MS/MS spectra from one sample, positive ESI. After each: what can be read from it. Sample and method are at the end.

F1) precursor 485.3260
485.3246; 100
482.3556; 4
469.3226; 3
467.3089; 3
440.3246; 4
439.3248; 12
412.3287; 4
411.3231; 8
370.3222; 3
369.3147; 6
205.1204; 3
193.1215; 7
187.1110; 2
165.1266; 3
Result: Assigned ions: 411.3231 C28H43O2+, 369.3147 C26H41O+, 193.1215 C12H17O2+. C30H45O5+; most likely C30H44O5 as [M+H]+. No structure assigned. Elutes at 6.6 min.

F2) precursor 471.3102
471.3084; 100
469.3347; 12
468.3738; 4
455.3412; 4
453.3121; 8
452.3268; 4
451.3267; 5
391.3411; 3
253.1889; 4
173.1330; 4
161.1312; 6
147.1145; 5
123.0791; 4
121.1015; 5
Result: Peaks explained: 173.1330 C13H17+, 161.1312 C12H17+, 121.1015 C9H13+. Ion formula probably C29H43O5+. Elutes at 6.6 min.

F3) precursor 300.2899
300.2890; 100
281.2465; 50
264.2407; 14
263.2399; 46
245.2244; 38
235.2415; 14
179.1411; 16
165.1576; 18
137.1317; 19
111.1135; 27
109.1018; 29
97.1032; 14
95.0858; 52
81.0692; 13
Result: Fragments: 109.1018 C8H13+, 95.0858 C7H11+. Composition C18H38NO2+; not identified further. Some main peaks are unassigned, so the spectrum may be mixed. Elutes at 6.6 min.

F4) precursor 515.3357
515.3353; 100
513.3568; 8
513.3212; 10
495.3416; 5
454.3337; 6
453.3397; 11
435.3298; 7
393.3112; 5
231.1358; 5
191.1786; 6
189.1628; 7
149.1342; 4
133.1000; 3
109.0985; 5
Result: Fragment formulas: 191.1786 C14H23+, 189.1628 C14H21+, 133.1000 C10H13+. Ion formula probably C31H47O6+. Elutes at 6.6 min.

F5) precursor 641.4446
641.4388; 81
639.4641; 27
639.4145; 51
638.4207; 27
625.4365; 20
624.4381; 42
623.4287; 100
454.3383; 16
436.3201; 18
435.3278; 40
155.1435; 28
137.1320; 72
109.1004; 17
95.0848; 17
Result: Ion formula probably C39H61O7+. A better scan would help confirm this. Elutes at 6.6 min.

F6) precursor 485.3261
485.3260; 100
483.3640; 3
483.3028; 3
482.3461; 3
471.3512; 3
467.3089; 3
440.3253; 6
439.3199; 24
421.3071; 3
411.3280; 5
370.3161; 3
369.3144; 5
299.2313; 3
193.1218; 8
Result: Losses from the precursor: CH2O2 to 439.3199. Main product ions: 439.3199 C29H43O3+, 369.3144 C26H41O+, 193.1218 C12H17O2+. C30H45O5+; most likely C30H44O5 as [M+H]+. No structure assigned. (p = 0.78). Elutes at 6.6 min.

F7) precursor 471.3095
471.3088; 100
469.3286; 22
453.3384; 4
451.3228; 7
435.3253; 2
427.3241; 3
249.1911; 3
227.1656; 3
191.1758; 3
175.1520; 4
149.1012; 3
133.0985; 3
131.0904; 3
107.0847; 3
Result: By mass alone: 107.0847 C8H11+. Elutes at 6.6 min.

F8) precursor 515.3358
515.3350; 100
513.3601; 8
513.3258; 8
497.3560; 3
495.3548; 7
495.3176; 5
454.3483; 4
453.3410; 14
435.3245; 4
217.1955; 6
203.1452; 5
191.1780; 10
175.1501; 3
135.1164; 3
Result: Main product ions: 435.3245 C30H43O2+, 217.1955 C16H25+, 135.1164 C10H15+. Ion formula probably C31H47O6+. Elutes at 6.6 min.
